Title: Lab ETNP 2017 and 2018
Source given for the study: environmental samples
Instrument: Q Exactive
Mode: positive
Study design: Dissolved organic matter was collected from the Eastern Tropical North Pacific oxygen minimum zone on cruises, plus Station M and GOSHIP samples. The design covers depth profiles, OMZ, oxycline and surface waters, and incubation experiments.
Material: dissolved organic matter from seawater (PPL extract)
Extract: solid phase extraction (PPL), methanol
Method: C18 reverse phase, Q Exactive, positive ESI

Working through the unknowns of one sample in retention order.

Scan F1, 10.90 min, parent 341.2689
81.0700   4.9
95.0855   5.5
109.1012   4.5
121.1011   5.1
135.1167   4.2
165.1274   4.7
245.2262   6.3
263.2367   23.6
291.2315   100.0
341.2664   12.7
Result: Ion C20H37O4+, likely [M+H]+ of C20H36O4; structure open.
Peak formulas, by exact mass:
  m/z 341.2664 C20H37O4+ precursor
  m/z 291.2315 C19H31O2+ (CH6O2 lost)
  m/z 263.2367 C18H31O+ (C2H6O3 lost)
  m/z 245.2262 C18H29+ (C2H8O4 lost)
  m/z 165.1274 C11H17O+
  m/z 135.1167 C10H15+
  m/z 121.1011 C9H13+
  m/z 109.1012 C8H13+
  m/z 95.0855 C7H11+
  m/z 81.0700 C6H9+

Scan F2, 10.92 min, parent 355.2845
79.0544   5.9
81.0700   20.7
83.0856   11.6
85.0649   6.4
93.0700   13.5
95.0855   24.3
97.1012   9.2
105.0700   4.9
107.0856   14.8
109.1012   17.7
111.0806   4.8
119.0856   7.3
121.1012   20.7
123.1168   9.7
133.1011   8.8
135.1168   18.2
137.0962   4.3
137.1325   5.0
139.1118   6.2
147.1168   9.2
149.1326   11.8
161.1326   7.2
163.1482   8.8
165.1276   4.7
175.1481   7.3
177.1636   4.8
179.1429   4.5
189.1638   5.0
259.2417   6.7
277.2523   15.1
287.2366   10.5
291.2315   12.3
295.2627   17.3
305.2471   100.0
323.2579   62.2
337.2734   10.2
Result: Ion C21H39O4+, likely [M+H]+ of C21H38O4; structure open.
Peak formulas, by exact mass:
  m/z 337.2734 C21H37O3+ (H2O lost)
  m/z 323.2579 C20H35O3+ (CH4O lost)
  m/z 305.2471 C20H33O2+ (CH6O2 lost)
  m/z 295.2627 C19H35O2+ (C2H4O2 lost)
  m/z 291.2315 C19H31O2+ (C2H8O2 lost)
  m/z 287.2366 C20H31O+ (CH8O3 lost)
  m/z 277.2523 C19H33O+ (C2H6O3 lost)
  m/z 259.2417 C19H31+ (C2H8O4 lost)
  m/z 189.1638 C14H21+
  m/z 179.1429 C12H19O+
  m/z 177.1636 C13H21+
  m/z 175.1481 C13H19+
  m/z 165.1276 C11H17O+
  m/z 163.1482 C12H19+
  m/z 161.1326 C12H17+
  m/z 149.1326 C11H17+
  m/z 147.1168 C11H15+
  m/z 139.1118 C9H15O+
  m/z 137.1325 C10H17+
  m/z 137.0962 C9H13O+
  m/z 135.1168 C10H15+
  m/z 133.1011 C10H13+
  m/z 123.1168 C9H15+
  m/z 121.1012 C9H13+
  m/z 119.0856 C9H11+
  m/z 111.0806 C7H11O+
  m/z 109.1012 C8H13+
  m/z 107.0856 C8H11+
  m/z 105.0700 C8H9+
  m/z 97.1012 C7H13+
  m/z 95.0855 C7H11+
  m/z 93.0700 C7H9+
  m/z 85.0649 C5H9O+
  m/z 83.0856 C6H11+
  m/z 81.0700 C6H9+
  m/z 79.0544 C6H7+

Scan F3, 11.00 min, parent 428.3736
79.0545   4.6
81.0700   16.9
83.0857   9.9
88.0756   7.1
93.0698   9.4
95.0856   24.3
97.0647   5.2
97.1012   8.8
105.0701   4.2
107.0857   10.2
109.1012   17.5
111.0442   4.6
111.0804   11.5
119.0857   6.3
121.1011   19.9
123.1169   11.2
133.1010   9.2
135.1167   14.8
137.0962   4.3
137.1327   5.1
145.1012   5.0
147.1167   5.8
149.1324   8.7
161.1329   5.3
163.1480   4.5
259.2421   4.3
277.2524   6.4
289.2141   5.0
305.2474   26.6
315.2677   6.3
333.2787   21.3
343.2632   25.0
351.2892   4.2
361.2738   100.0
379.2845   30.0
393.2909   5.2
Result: Tentative composition C25H50NO4+. This ion alone may not settle the call. Some main peaks are unassigned, so the spectrum may be mixed.

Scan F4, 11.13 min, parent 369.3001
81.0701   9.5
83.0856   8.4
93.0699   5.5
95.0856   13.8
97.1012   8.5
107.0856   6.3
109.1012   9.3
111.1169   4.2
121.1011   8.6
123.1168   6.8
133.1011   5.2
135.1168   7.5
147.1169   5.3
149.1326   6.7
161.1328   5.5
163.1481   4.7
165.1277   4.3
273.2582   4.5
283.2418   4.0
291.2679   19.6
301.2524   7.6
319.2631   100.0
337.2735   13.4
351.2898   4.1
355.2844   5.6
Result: Ion C22H41O4+, likely [M+H]+ of C22H40O4; structure open. Likely class: Fatty Acyls.
Peak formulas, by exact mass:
  m/z 355.2844 C21H39O4+ (CH2 lost)
  m/z 351.2898 C22H39O3+ (H2O lost)
  m/z 337.2735 C21H37O3+ (CH4O lost)
  m/z 319.2631 C21H35O2+ (CH6O2 lost)
  m/z 301.2524 C21H33O+ (CH8O3 lost)
  m/z 291.2679 C20H35O+ (C2H6O3 lost)
  m/z 283.2418 C21H31+ (CH10O4 lost)
  m/z 273.2582 C20H33+ (C2H8O4 lost)
  m/z 165.1277 C11H17O+
  m/z 163.1481 C12H19+
  m/z 161.1328 C12H17+
  m/z 149.1326 C11H17+
  m/z 147.1169 C11H15+
  m/z 135.1168 C10H15+
  m/z 133.1011 C10H13+
  m/z 123.1168 C9H15+
  m/z 121.1011 C9H13+
  m/z 111.1169 C8H15+
  m/z 109.1012 C8H13+
  m/z 107.0856 C8H11+
  m/z 97.1012 C7H13+
  m/z 95.0856 C7H11+
  m/z 93.0699 C7H9+
  m/z 83.0856 C6H11+
  m/z 81.0701 C6H9+

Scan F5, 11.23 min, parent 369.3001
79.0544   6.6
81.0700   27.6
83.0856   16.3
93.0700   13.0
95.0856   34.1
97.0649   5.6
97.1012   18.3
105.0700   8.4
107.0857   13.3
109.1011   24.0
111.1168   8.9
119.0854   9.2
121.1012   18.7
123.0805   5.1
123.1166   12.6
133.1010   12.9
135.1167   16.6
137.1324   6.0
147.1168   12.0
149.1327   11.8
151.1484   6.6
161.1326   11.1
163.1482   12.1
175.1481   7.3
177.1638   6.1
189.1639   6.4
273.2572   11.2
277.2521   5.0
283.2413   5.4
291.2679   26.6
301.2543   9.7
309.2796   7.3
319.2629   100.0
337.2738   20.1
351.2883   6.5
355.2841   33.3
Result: Ion C22H41O4+, likely [M+H]+ of C22H40O4; structure open. Likely class: Fatty Acyls.
Peak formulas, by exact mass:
  m/z 355.2841 C21H39O4+ (CH2 lost)
  m/z 351.2883 C22H39O3+ (H2O lost)
  m/z 337.2738 C21H37O3+ (CH4O lost)
  m/z 319.2629 C21H35O2+ (CH6O2 lost)
  m/z 309.2796 C20H37O2+ (C2H4O2 lost)
  m/z 301.2543 C21H33O+ (CH8O3 lost)
  m/z 291.2679 C20H35O+ (C2H6O3 lost)
  m/z 283.2413 C21H31+ (CH10O4 lost)
  m/z 277.2521 C19H33O+ (C3H8O3 lost)
  m/z 273.2572 C20H33+ (C2H8O4 lost)
  m/z 189.1639 C14H21+
  m/z 177.1638 C13H21+
  m/z 175.1481 C13H19+
  m/z 163.1482 C12H19+
  m/z 161.1326 C12H17+
  m/z 151.1484 C11H19+
  m/z 149.1327 C11H17+
  m/z 147.1168 C11H15+
  m/z 137.1324 C10H17+
  m/z 135.1167 C10H15+
  m/z 133.1010 C10H13+
  m/z 123.1166 C9H15+
  m/z 123.0805 C8H11O+
  m/z 121.1012 C9H13+
  m/z 119.0854 C9H11+
  m/z 111.1168 C8H15+
  m/z 109.1011 C8H13+
  m/z 107.0857 C8H11+
  m/z 105.0700 C8H9+
  m/z 97.1012 C7H13+
  m/z 97.0649 C6H9O+
  m/z 95.0856 C7H11+
  m/z 93.0700 C7H9+
  m/z 83.0856 C6H11+
  m/z 81.0700 C6H9+
  m/z 79.0544 C6H7+

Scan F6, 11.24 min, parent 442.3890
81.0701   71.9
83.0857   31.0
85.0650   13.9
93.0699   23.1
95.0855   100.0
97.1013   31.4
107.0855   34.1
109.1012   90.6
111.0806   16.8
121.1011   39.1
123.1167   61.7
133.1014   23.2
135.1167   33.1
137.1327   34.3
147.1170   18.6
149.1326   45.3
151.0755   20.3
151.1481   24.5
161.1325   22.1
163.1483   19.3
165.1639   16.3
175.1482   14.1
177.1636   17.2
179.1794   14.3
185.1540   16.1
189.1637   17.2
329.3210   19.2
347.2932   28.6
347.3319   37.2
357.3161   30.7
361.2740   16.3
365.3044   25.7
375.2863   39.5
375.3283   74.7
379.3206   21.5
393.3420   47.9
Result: A weak lead: FA 25:2;O2 methyl ester, C26H48O4, [M+NH4]+.
Peak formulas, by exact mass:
  m/z 379.3206 C24H43O3+ (C2H9NO lost)
  m/z 365.3044 C23H41O3+ (C3H11NO lost)
  m/z 357.3161 C25H41O+ (CH11NO3 lost)
  m/z 347.3319 C24H43O+ (C2H9NO3 lost)
  m/z 347.2932 C23H39O2+ (C3H13NO2 lost)
  m/z 329.3210 C24H41+
  m/z 189.1637 C14H21+
  m/z 185.1540 C11H21O2+
  m/z 179.1794 C13H23+
  m/z 177.1636 C13H21+
  m/z 175.1482 C13H19+
  m/z 165.1639 C12H21+
  m/z 163.1483 C12H19+
  m/z 161.1325 C12H17+
  m/z 151.1481 C11H19+
  m/z 151.0755 C9H11O2+
  m/z 149.1326 C11H17+
  m/z 147.1170 C11H15+
  m/z 137.1327 C10H17+
  m/z 135.1167 C10H15+
  m/z 133.1014 C10H13+
  m/z 123.1167 C9H15+
  m/z 121.1011 C9H13+
  m/z 111.0806 C7H11O+
  m/z 109.1012 C8H13+
  m/z 107.0855 C8H11+
  m/z 97.1013 C7H13+
  m/z 95.0855 C7H11+
  m/z 93.0699 C7H9+
  m/z 85.0650 C5H9O+
  m/z 83.0857 C6H11+
  m/z 81.0701 C6H9+

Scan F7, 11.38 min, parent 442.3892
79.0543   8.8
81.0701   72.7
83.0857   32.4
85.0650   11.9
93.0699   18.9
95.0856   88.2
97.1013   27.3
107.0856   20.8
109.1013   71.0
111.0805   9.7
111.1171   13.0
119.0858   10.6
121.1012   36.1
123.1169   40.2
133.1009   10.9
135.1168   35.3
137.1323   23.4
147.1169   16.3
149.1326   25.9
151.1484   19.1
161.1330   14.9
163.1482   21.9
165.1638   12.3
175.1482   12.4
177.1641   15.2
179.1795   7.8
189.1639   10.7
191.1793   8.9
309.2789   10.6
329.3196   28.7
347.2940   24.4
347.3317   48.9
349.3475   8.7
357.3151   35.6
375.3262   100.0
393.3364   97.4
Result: A weak lead: FA 25:2;O2 methyl ester, C26H48O4, [M+NH4]+.
Peak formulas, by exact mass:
  m/z 393.3364 C25H45O3+ (CH7NO lost)
  m/z 375.3262 C25H43O2+ (CH9NO2 lost)
  m/z 357.3151 C25H41O+ (CH11NO3 lost)
  m/z 349.3475 C24H45O+ (C2H7NO3 lost)
  m/z 347.3317 C24H43O+ (C2H9NO3 lost)
  m/z 347.2940 C23H39O2+ (C3H13NO2 lost)
  m/z 329.3196 C24H41+
  m/z 309.2789 C20H37O2+
  m/z 191.1793 C14H23+
  m/z 189.1639 C14H21+
  m/z 179.1795 C13H23+
  m/z 177.1641 C13H21+
  m/z 175.1482 C13H19+
  m/z 165.1638 C12H21+
  m/z 163.1482 C12H19+
  m/z 161.1330 C12H17+
  m/z 151.1484 C11H19+
  m/z 149.1326 C11H17+
  m/z 147.1169 C11H15+
  m/z 137.1323 C10H17+
  m/z 135.1168 C10H15+
  m/z 133.1009 C10H13+
  m/z 123.1169 C9H15+
  m/z 121.1012 C9H13+
  m/z 119.0858 C9H11+
  m/z 111.1171 C8H15+
  m/z 111.0805 C7H11O+
  m/z 109.1013 C8H13+
  m/z 107.0856 C8H11+
  m/z 97.1013 C7H13+
  m/z 95.0856 C7H11+
  m/z 93.0699 C7H9+
  m/z 85.0650 C5H9O+
  m/z 83.0857 C6H11+
  m/z 81.0701 C6H9+
  m/z 79.0543 C6H7+

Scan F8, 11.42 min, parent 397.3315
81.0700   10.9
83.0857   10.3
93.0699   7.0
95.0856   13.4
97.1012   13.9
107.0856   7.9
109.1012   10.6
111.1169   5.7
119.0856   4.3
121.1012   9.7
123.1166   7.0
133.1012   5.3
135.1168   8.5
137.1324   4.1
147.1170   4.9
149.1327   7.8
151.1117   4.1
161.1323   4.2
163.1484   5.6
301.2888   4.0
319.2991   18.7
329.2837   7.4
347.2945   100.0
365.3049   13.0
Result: Ion C24H45O4+, likely [M+H]+ of C24H44O4; structure open. Likely class: Fatty Acyls.
Peak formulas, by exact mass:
  m/z 365.3049 C23H41O3+ (CH4O lost)
  m/z 347.2945 C23H39O2+ (CH6O2 lost)
  m/z 329.2837 C23H37O+ (CH8O3 lost)
  m/z 319.2991 C22H39O+ (C2H6O3 lost)
  m/z 301.2888 C22H37+ (C2H8O4 lost)
  m/z 163.1484 C12H19+
  m/z 161.1323 C12H17+
  m/z 151.1117 C10H15O+
  m/z 149.1327 C11H17+
  m/z 147.1170 C11H15+
  m/z 137.1324 C10H17+
  m/z 135.1168 C10H15+
  m/z 133.1012 C10H13+
  m/z 123.1166 C9H15+
  m/z 121.1012 C9H13+
  m/z 119.0856 C9H11+
  m/z 111.1169 C8H15+
  m/z 109.1012 C8H13+
  m/z 107.0856 C8H11+
  m/z 97.1012 C7H13+
  m/z 95.0856 C7H11+
  m/z 93.0699 C7H9+
  m/z 83.0857 C6H11+
  m/z 81.0700 C6H9+

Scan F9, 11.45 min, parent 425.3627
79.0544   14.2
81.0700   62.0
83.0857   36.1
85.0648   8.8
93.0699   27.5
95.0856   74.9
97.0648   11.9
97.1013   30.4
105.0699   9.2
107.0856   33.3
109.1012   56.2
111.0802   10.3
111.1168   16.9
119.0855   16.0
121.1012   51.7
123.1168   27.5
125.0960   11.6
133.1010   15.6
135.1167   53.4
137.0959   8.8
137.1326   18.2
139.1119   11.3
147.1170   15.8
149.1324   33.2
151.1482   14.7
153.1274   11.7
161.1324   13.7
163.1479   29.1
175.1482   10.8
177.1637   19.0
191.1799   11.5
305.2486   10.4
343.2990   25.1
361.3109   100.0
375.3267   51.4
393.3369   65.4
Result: Tentatively dimethyl tetracos-12-enedioate, COC(=O)CCCCCCCCCCC=CCCCCCCCCCCC(=O)OC or a related isomer (C26H48O4, [M+H]+). Likely class: Fatty Acyls.
Peak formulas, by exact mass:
  m/z 393.3369 C25H45O3+ (CH4O lost)
  m/z 375.3267 C25H43O2+ (CH6O2 lost)
  m/z 361.3109 C24H41O2+ (C2H8O2 lost)
  m/z 343.2990 C24H39O+ (C2H10O3 lost)
  m/z 191.1799 C14H23+
  m/z 177.1637 C13H21+
  m/z 175.1482 C13H19+
  m/z 163.1479 C12H19+
  m/z 161.1324 C12H17+
  m/z 153.1274 C10H17O+
  m/z 151.1482 C11H19+
  m/z 149.1324 C11H17+
  m/z 147.1170 C11H15+
  m/z 139.1119 C9H15O+
  m/z 137.1326 C10H17+
  m/z 137.0959 C9H13O+
  m/z 135.1167 C10H15+
  m/z 133.1010 C10H13+
  m/z 125.0960 C8H13O+
  m/z 123.1168 C9H15+
  m/z 121.1012 C9H13+
  m/z 119.0855 C9H11+
  m/z 111.1168 C8H15+
  m/z 111.0802 C7H11O+
  m/z 109.1012 C8H13+
  m/z 107.0856 C8H11+
  m/z 105.0699 C8H9+
  m/z 97.1013 C7H13+
  m/z 97.0648 C6H9O+
  m/z 95.0856 C7H11+
  m/z 93.0699 C7H9+
  m/z 85.0648 C5H9O+
  m/z 83.0857 C6H11+
  m/z 81.0700 C6H9+
  m/z 79.0544 C6H7+
Structure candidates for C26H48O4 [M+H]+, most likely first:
  dimethyl tetracos-12-enedioate, COC(=O)CCCCCCCCCCC=CCCCCCCCCCCC(=O)OC 0.35
  none of these 0.65

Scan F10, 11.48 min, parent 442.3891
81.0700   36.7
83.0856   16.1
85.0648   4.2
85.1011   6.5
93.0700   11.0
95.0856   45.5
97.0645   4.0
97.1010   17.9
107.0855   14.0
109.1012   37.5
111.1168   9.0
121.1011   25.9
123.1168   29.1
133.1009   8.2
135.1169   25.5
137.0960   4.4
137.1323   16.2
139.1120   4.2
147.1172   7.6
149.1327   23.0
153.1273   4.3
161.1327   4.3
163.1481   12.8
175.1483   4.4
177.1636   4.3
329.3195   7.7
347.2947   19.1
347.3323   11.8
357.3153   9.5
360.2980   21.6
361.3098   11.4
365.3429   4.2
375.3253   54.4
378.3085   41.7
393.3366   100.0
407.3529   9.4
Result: A weak lead: FA 25:2;O2 methyl ester, C26H48O4, [M+NH4]+.
Peak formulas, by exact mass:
  m/z 407.3529 C26H47O3+ (H2O + NH3 lost)
  m/z 393.3366 C25H45O3+ (CH7NO lost)
  m/z 375.3253 C25H43O2+ (CH9NO2 lost)
  m/z 365.3429 C24H45O2+ (C2H7NO2 lost)
  m/z 361.3098 C24H41O2+ (C2H11NO2 lost)
  m/z 357.3153 C25H41O+ (CH11NO3 lost)
  m/z 347.3323 C24H43O+ (C2H9NO3 lost)
  m/z 347.2947 C23H39O2+ (C3H13NO2 lost)
  m/z 329.3195 C24H41+
  m/z 177.1636 C13H21+
  m/z 175.1483 C13H19+
  m/z 163.1481 C12H19+
  m/z 161.1327 C12H17+
  m/z 153.1273 C10H17O+
  m/z 149.1327 C11H17+
  m/z 147.1172 C11H15+
  m/z 139.1120 C9H15O+
  m/z 137.1323 C10H17+
  m/z 137.0960 C9H13O+
  m/z 135.1169 C10H15+
  m/z 133.1009 C10H13+
  m/z 123.1168 C9H15+
  m/z 121.1011 C9H13+
  m/z 111.1168 C8H15+
  m/z 109.1012 C8H13+
  m/z 107.0855 C8H11+
  m/z 97.1010 C7H13+
  m/z 97.0645 C6H9O+
  m/z 95.0856 C7H11+
  m/z 93.0700 C7H9+
  m/z 85.1011 C6H13+
  m/z 85.0648 C5H9O+
  m/z 83.0856 C6H11+
  m/z 81.0700 C6H9+

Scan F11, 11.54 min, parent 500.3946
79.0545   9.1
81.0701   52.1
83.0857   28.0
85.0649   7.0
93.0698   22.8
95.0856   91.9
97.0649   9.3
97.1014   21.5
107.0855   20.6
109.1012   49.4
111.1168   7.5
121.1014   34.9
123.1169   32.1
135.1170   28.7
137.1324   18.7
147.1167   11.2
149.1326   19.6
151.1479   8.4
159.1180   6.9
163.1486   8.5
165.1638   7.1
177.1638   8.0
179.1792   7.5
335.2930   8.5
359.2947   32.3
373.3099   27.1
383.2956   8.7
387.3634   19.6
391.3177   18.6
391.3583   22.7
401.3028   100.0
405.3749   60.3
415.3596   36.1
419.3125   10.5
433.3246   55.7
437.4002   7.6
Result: Ion C28H54NO6+, likely [M+NH4]+ of C28H50O6; structure open.
Peak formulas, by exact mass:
  m/z 405.3749 C27H49O2+ (CH5NO4 lost)
  m/z 391.3583 C26H47O2+
  m/z 387.3634 C27H47O+
  m/z 383.2956 C26H39O2+
  m/z 373.3099 C25H41O2+
  m/z 335.2930 C22H39O2+
  m/z 179.1792 C13H23+
  m/z 177.1638 C13H21+
  m/z 165.1638 C12H21+
  m/z 163.1486 C12H19+
  m/z 151.1479 C11H19+
  m/z 149.1326 C11H17+
  m/z 147.1167 C11H15+
  m/z 137.1324 C10H17+
  m/z 135.1170 C10H15+
  m/z 123.1169 C9H15+
  m/z 121.1014 C9H13+
  m/z 111.1168 C8H15+
  m/z 109.1012 C8H13+
  m/z 107.0855 C8H11+
  m/z 97.1014 C7H13+
  m/z 97.0649 C6H9O+
  m/z 95.0856 C7H11+
  m/z 93.0698 C7H9+
  m/z 85.0649 C5H9O+
  m/z 83.0857 C6H11+
  m/z 81.0701 C6H9+
  m/z 79.0545 C6H7+

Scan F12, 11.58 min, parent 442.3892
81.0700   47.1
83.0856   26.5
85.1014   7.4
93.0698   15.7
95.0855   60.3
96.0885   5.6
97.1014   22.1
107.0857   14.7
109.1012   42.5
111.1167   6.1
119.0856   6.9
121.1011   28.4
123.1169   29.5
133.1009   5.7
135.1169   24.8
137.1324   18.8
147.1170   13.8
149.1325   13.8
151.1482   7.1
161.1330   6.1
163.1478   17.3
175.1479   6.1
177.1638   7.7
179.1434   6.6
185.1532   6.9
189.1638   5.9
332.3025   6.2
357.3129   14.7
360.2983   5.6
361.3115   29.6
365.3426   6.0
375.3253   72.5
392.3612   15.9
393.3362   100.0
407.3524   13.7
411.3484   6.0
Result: A weak lead: FA 25:2;O2 methyl ester, C26H48O4, [M+NH4]+.
Peak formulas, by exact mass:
  m/z 411.3484 C25H47O4+ (CH5N lost)
  m/z 407.3524 C26H47O3+ (H2O + NH3 lost)
  m/z 393.3362 C25H45O3+ (CH7NO lost)
  m/z 375.3253 C25H43O2+ (CH9NO2 lost)
  m/z 365.3426 C24H45O2+ (C2H7NO2 lost)
  m/z 361.3115 C24H41O2+ (C2H11NO2 lost)
  m/z 189.1638 C14H21+
  m/z 185.1532 C11H21O2+
  m/z 179.1434 C12H19O+
  m/z 177.1638 C13H21+
  m/z 175.1479 C13H19+
  m/z 163.1478 C12H19+
  m/z 161.1330 C12H17+
  m/z 151.1482 C11H19+
  m/z 149.1325 C11H17+
  m/z 147.1170 C11H15+
  m/z 137.1324 C10H17+
  m/z 135.1169 C10H15+
  m/z 133.1009 C10H13+
  m/z 123.1169 C9H15+
  m/z 121.1011 C9H13+
  m/z 119.0856 C9H11+
  m/z 111.1167 C8H15+
  m/z 109.1012 C8H13+
  m/z 107.0857 C8H11+
  m/z 97.1014 C7H13+
  m/z 95.0855 C7H11+
  m/z 93.0698 C7H9+
  m/z 85.1014 C6H13+
  m/z 83.0856 C6H11+
  m/z 81.0700 C6H9+

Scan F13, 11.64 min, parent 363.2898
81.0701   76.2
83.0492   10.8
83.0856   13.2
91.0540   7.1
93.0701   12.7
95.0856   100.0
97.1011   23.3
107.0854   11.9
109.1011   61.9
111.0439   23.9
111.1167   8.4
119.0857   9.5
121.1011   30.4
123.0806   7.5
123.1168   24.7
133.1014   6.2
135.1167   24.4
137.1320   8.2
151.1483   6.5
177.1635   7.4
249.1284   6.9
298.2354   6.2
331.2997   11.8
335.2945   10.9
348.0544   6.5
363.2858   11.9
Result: Tentative composition C23H39O3+. A better scan would help confirm this.
Peak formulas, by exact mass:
  m/z 363.2858 C23H39O3+ precursor
  m/z 335.2945 C22H39O2+ (CO lost)
  m/z 177.1635 C13H21+
  m/z 151.1483 C11H19+
  m/z 137.1320 C10H17+
  m/z 135.1167 C10H15+
  m/z 133.1014 C10H13+
  m/z 123.1168 C9H15+
  m/z 123.0806 C8H11O+
  m/z 121.1011 C9H13+
  m/z 119.0857 C9H11+
  m/z 111.1167 C8H15+
  m/z 111.0439 C6H7O2+
  m/z 109.1011 C8H13+
  m/z 107.0854 C8H11+
  m/z 97.1011 C7H13+
  m/z 95.0856 C7H11+
  m/z 93.0701 C7H9+
  m/z 91.0540 C7H7+
  m/z 83.0856 C6H11+
  m/z 83.0492 C5H7O+
  m/z 81.0701 C6H9+
Structure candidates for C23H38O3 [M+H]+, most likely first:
  CC1(C)C(O)CCC2(C)C1CCC1(C)C2CCC2C(C(=O)O)CCC21C 0.16
  none of these 0.84

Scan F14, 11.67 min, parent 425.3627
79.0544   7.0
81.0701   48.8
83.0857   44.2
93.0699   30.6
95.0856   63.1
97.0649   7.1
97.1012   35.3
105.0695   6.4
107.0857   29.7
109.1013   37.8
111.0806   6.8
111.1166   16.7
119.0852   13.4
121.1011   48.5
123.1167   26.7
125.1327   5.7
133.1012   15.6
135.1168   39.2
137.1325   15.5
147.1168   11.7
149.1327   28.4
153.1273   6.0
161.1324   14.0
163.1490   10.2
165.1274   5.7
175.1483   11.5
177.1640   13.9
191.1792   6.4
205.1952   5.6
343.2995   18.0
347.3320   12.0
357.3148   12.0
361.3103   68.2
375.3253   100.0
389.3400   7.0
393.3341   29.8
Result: Tentatively dimethyl tetracos-12-enedioate, COC(=O)CCCCCCCCCCC=CCCCCCCCCCCC(=O)OC or a related isomer (C26H48O4, [M+H]+). Likely class: Fatty Acyls.
Peak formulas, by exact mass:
  m/z 389.3400 C26H45O2+ (2 H2O lost)
  m/z 375.3253 C25H43O2+ (CH6O2 lost)
  m/z 361.3103 C24H41O2+ (C2H8O2 lost)
  m/z 357.3148 C25H41O+ (CH8O3 lost)
  m/z 347.3320 C24H43O+ (C2H6O3 lost)
  m/z 343.2995 C24H39O+ (C2H10O3 lost)
  m/z 205.1952 C15H25+
  m/z 191.1792 C14H23+
  m/z 177.1640 C13H21+
  m/z 175.1483 C13H19+
  m/z 165.1274 C11H17O+
  m/z 163.1490 C12H19+
  m/z 161.1324 C12H17+
  m/z 153.1273 C10H17O+
  m/z 149.1327 C11H17+
  m/z 147.1168 C11H15+
  m/z 137.1325 C10H17+
  m/z 135.1168 C10H15+
  m/z 133.1012 C10H13+
  m/z 125.1327 C9H17+
  m/z 123.1167 C9H15+
  m/z 121.1011 C9H13+
  m/z 119.0852 C9H11+
  m/z 111.1166 C8H15+
  m/z 111.0806 C7H11O+
  m/z 109.1013 C8H13+
  m/z 107.0857 C8H11+
  m/z 105.0695 C8H9+
  m/z 97.1012 C7H13+
  m/z 97.0649 C6H9O+
  m/z 95.0856 C7H11+
  m/z 93.0699 C7H9+
  m/z 83.0857 C6H11+
  m/z 81.0701 C6H9+
  m/z 79.0544 C6H7+
Structure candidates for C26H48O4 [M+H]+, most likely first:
  dimethyl tetracos-12-enedioate, COC(=O)CCCCCCCCCCC=CCCCCCCCCCCC(=O)OC 0.35
  none of these 0.65

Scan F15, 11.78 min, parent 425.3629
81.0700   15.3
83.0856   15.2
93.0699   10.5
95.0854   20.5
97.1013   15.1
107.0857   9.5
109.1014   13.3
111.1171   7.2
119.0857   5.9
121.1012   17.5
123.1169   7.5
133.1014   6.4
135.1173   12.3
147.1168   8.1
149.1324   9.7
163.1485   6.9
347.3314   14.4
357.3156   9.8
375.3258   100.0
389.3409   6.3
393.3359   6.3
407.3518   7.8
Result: Tentatively dimethyl tetracos-12-enedioate, COC(=O)CCCCCCCCCCC=CCCCCCCCCCCC(=O)OC or a related isomer (C26H48O4, [M+H]+). Likely class: Fatty Acyls.
Peak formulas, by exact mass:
  m/z 407.3518 C26H47O3+ (H2O lost)
  m/z 393.3359 C25H45O3+ (CH4O lost)
  m/z 389.3409 C26H45O2+ (2 H2O lost)
  m/z 375.3258 C25H43O2+ (CH6O2 lost)
  m/z 357.3156 C25H41O+ (CH8O3 lost)
  m/z 347.3314 C24H43O+ (C2H6O3 lost)
  m/z 163.1485 C12H19+
  m/z 149.1324 C11H17+
  m/z 147.1168 C11H15+
  m/z 135.1173 C10H15+
  m/z 133.1014 C10H13+
  m/z 123.1169 C9H15+
  m/z 121.1012 C9H13+
  m/z 119.0857 C9H11+
  m/z 111.1171 C8H15+
  m/z 109.1014 C8H13+
  m/z 107.0857 C8H11+
  m/z 97.1013 C7H13+
  m/z 95.0854 C7H11+
  m/z 93.0699 C7H9+
  m/z 83.0856 C6H11+
  m/z 81.0700 C6H9+
Structure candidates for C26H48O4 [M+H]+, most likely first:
  dimethyl tetracos-12-enedioate, COC(=O)CCCCCCCCCCC=CCCCCCCCCCCC(=O)OC 0.35
  none of these 0.65
